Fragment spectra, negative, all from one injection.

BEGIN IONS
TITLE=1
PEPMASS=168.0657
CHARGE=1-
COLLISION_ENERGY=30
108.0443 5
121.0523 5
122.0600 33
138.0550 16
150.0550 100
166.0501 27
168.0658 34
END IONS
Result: Mass differences fit H2O to 150.0550, CH2O to 138.0550, CH2O2 to 122.0600. Formula: undetermined. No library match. RT 0.4 min.

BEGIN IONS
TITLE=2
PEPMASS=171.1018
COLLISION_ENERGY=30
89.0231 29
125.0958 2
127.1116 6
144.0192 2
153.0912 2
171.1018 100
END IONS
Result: Ion formula probably C9H15O3-. RT 0.4 min.

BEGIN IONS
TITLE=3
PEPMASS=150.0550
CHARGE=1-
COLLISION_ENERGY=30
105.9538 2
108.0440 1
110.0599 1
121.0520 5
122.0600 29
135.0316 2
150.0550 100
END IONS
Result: Mass differences fit CO to 122.0600. Formula: undetermined. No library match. RT 0.4 min.

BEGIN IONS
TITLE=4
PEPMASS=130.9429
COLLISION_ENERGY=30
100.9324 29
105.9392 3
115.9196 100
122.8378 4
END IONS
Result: Likely inorganic or metal-containing ion. RT 0.4 min.

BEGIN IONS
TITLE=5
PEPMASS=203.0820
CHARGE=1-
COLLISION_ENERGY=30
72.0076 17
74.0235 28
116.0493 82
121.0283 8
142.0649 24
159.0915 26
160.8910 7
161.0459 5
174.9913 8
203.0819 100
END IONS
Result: Mass differences fit CO2 to 159.0915. Formula: undetermined. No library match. RT 0.5 min.

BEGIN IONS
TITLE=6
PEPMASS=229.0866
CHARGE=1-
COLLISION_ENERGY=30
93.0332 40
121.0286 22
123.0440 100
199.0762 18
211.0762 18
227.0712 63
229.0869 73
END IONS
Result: Likely formula C14H14O3 ([M-H]-, ion C14H13O3-). RT 0.5 min.

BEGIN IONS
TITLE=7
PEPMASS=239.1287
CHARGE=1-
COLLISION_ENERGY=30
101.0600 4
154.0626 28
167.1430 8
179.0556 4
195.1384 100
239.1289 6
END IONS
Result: Mass differences fit CO2 to 195.1384. Tentative formulas, best first: C13H19O4- 0.53. If right, neutral C13H20O4, [M-H]-. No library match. RT 0.5 min.

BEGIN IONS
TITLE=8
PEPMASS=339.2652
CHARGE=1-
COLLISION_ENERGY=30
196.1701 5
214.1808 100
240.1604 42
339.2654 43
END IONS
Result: Likely CUDA (internal standard), O=C(O)CCCCCCCCCCCNC(=O)NC1CCCCC1 or a close isomer (C19H36N2O3, [M-H]-). RT 0.5 min.
Candidates for C19H36N2O3 [M-H]-, with the chance of each: CUDA (internal standard), O=C(O)CCCCCCCCCCCNC(=O)NC1CCCCC1 0.75; something else 0.25
Fragment ions: m/z 196.1701 C12H22NO-; m/z 214.1808 C12H24NO2-; m/z 240.1604 C13H22NO3- (loss of C6H13N); m/z 339.2654 C19H35N2O3- precursor

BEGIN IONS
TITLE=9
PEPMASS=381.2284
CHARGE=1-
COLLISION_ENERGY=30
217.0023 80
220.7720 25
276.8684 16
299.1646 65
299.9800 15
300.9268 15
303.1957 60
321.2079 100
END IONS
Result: Ion formula probably C21H33O6-. RT 0.6 min.
Candidates for C19H30O4 [M+CH3COO]-, with the chance of each: CC12CCC3C(C(O)CC4CC(O)CCC43C)C1CC(O)C2=O 0.11; something else 0.89
Fragment ions: m/z 299.1646 C19H23O3- (loss of C2H10O3); m/z 303.1957 C19H27O3- (loss of C2H6O3); m/z 321.2079 C19H29O4- (loss of C2H4O2)

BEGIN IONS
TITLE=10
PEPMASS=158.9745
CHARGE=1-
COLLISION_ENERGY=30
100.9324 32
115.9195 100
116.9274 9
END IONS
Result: Likely inorganic or metal-containing ion. RT 0.6 min.

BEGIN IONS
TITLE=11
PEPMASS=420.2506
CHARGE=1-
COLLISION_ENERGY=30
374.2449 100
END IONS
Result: Ion formula probably C22H34N3O5-. A better scan would help confirm this. RT 0.6 min.
Fragment ions: m/z 374.2449 C21H32N3O3- (loss of CH2O2)

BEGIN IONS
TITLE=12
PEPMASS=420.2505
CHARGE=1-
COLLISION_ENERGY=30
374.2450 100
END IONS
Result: Ion formula probably C22H34N3O5-. A better scan would help confirm this. RT 0.6 min.
Fragment ions: m/z 374.2450 C21H32N3O3- (loss of CH2O2)

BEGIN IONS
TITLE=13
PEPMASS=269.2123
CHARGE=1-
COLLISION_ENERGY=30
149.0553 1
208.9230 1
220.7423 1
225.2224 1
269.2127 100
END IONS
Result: Ion formula C16H29O3-; adduct and structure open. A better scan would help confirm this. RT 0.7 min.

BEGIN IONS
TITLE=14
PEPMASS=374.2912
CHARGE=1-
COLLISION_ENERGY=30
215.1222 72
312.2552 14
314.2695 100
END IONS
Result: Ion formula probably C20H40NO5-. RT 0.7 min.
Fragment ions: m/z 312.2552 C18H34NO3- (loss of C2H6O2); m/z 314.2695 C18H36NO3- (loss of C2H4O2)

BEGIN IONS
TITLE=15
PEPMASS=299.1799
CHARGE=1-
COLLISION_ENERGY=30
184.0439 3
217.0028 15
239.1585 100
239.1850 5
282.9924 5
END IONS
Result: Mass differences fit C2H4O2 to 239.1585. Tentative formulas, best first: C15H27N2O2S- 0.23. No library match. RT 0.7 min.

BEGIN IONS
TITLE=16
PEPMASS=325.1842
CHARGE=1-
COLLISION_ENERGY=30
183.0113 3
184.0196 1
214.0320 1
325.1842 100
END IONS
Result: Likely formula C18H30O3S ([M-H]-, ion C18H29O3S-). Class: Benzene and substituted derivatives. A better scan would help confirm this. RT 0.7 min.
Candidates for C18H30O3S [M-H]-, with the chance of each: 4-dodecan-3-ylbenzenesulfonic acid, CCCCCCCCCC(CC)c1ccc(S(=O)(=O)O)cc1 0.16; 4-dodecan-6-ylbenzenesulfonic acid, CCCCCCC(CCCCC)c1ccc(S(=O)(=O)O)cc1 0.11; 4-dodecan-2-ylbenzenesulfonic acid, CCCCCCCCCCC(C)c1ccc(S(=O)(=O)O)cc1 0.06; Dodecylbenzenesulfonic acid, CCCCCCCCCCCCc1ccc(S(=O)(=O)O)cc1 0.05; something else 0.62
Fragment ions: m/z 183.0113 C8H7O3S-; m/z 184.0196 C8H8O3S-•; m/z 325.1842 C18H29O3S- precursor

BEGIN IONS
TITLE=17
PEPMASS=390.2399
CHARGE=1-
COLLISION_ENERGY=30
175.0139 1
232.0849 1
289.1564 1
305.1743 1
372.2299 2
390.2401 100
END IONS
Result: Likely formula C21H33N3O4 ([M-H]-, ion C21H32N3O4-). RT 0.7 min.
Candidates for C21H33N3O4 [M-H]-, with the chance of each: CC(C)(C)C(=O)Nc1cc(NC(=O)C(C)(C)C)c(O)c(NC(=O)C(C)(C)C)c1 (in silico) 0.14; CC(C)(C)NC(=O)c1cc(NC(=O)C(C)(C)C)c(O)c(NC(=O)C(C)(C)C)c1 0.06; CC(C)(C)NC(=O)c1cc(NC(=O)C(C)(C)C)cc(NC(=O)C(C)(C)C)c1O 0.03; something else 0.77
Fragment ions: m/z 232.0849 C12H12N2O3-•; m/z 289.1564 C16H21N2O3-; m/z 305.1743 C16H23N3O3-•; m/z 372.2299 C21H30N3O3- (loss of H2O); m/z 390.2401 C21H32N3O4- precursor

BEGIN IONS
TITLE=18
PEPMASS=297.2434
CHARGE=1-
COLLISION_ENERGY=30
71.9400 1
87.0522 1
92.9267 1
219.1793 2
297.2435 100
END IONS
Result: Ion formula C18H33O3-; adduct and structure open. A better scan would help confirm this. RT 0.9 min.

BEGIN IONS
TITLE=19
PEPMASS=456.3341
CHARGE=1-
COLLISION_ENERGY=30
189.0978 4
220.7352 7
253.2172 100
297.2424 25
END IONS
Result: Ion formula probably C25H46NO6-. RT 1.0 min.
Fragment ions: m/z 253.2172 C16H29O2-; m/z 297.2424 C18H33O3-

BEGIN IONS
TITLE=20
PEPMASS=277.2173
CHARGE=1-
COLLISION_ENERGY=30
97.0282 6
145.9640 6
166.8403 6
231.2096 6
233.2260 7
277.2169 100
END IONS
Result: Ion formula probably C18H29O2-. A better scan would help confirm this. RT 1.0 min.

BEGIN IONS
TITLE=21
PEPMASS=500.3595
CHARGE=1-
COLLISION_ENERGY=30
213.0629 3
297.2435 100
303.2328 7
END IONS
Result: Tentatively the lipid CAR 18:1;O (C25H47NO5, [M+CH3COO]-). RT 1.0 min.
Fragment ions: m/z 297.2435 C18H33O3-

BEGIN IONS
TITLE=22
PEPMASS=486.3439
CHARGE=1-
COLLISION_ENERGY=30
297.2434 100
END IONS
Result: Ion formula probably C26H48NO7-. RT 1.0 min.
Fragment ions: m/z 297.2434 C18H33O3-

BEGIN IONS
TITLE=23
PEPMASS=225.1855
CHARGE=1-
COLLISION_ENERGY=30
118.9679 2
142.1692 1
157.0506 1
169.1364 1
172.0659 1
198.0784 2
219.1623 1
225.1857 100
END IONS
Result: Ion formula probably C14H25O2-. RT 1.1 min.

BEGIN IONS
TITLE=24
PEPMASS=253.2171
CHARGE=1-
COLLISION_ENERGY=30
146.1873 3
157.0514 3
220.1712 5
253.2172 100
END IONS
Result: Ion formula probably C16H29O2-. May be an in-source fragment. RT 1.1 min.

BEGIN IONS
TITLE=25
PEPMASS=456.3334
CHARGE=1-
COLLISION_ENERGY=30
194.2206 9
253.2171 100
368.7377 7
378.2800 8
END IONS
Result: Ion formula probably C25H46NO6-. RT 1.1 min.
Fragment ions: m/z 253.2171 C16H29O2-

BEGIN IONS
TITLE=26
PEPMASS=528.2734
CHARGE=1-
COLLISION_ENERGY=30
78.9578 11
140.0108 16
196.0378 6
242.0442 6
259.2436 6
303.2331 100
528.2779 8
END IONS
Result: Likely formula C26H44NO8P ([M-H]-, ion C26H43NO8P-). RT 1.1 min.
Candidates for C26H44NO8P [M-H]-, with the chance of each: CCCCCC=CCC=CCC=CCC=CCCCC(=O)OC(COC=O)COP(=O)(O)OCCN (in silico) 0.12; CCCCCC=CCC=CCC=CCC=CCCCC(=O)OCC(COP(=O)(O)OCCN)OC=O (in silico) 0.06; something else 0.82
Fragment ions: m/z 140.0108 C2H7NO4P-; m/z 196.0378 C5H11NO5P-; m/z 242.0442 C6H13NO7P-; m/z 259.2436 C19H31-; m/z 303.2331 C20H31O2-; m/z 528.2779 C26H43NO8P- precursor

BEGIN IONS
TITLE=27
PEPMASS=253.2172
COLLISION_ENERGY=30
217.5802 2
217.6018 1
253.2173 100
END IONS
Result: Ion formula probably C16H29O2-. May be an in-source fragment. RT 1.2 min.

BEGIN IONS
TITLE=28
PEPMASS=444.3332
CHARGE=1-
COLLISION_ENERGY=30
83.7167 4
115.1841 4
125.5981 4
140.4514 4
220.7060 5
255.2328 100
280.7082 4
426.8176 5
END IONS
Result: Ion formula C24H46NO6-; adduct and structure open. RT 1.3 min.
Fragment ions: m/z 255.2328 C16H31O2-

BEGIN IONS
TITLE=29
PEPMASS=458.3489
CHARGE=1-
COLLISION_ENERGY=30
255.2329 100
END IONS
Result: Ion formula probably C25H48NO6-. A better scan would help confirm this. RT 1.3 min.
Fragment ions: m/z 255.2329 C16H31O2-

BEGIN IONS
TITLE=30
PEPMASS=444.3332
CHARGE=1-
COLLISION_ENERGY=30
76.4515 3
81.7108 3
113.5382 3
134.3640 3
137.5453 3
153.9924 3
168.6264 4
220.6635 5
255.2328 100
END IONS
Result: Ion formula C24H46NO6-; adduct and structure open. A better scan would help confirm this. RT 1.3 min.
Fragment ions: m/z 255.2328 C16H31O2-

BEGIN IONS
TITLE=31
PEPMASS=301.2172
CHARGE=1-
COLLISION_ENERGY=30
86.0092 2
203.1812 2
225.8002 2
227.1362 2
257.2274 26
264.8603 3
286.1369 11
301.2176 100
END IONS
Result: Likely formula C20H30O2 ([M-H]-, ion C20H29O2-). A better scan would help confirm this. RT 1.3 min.
Fragment ions: m/z 203.1812 C15H23- (loss of C5H6O2); m/z 257.2274 C19H29- (loss of CO2); m/z 301.2176 C20H29O2- precursor

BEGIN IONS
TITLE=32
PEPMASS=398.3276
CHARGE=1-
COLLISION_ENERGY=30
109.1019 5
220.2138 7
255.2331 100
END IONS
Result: Likely formula C23H45NO4 ([M-H]-, ion C23H44NO4-). RT 1.3 min.
Fragment ions: m/z 109.1019 C8H13-; m/z 255.2331 C16H31O2-

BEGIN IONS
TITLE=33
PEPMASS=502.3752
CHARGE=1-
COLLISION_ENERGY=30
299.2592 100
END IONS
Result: Ion formula C27H52NO7-; adduct and structure open. This ion alone may not settle the call. RT 1.4 min.
Fragment ions: m/z 299.2592 C18H35O3-

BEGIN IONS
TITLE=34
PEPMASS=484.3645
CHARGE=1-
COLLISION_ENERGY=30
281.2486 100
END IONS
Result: Ion formula probably C27H50NO6-. RT 1.4 min.
Fragment ions: m/z 281.2486 C18H33O2-

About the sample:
Organism: Homo sapiens
Mass spectrometer: Thermo Q Exactive HF hybrid Orbitrap
Study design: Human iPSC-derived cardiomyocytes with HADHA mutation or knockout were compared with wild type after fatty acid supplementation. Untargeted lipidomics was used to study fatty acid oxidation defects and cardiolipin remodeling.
Mass range: lowmz
Genotype: HADHA knockout
Material: iPSC-derived cardiomyocytes
Method: reversed phase C18, negative mode
Time: 6 days
Treatment: fatty acid supplementation
Dataset: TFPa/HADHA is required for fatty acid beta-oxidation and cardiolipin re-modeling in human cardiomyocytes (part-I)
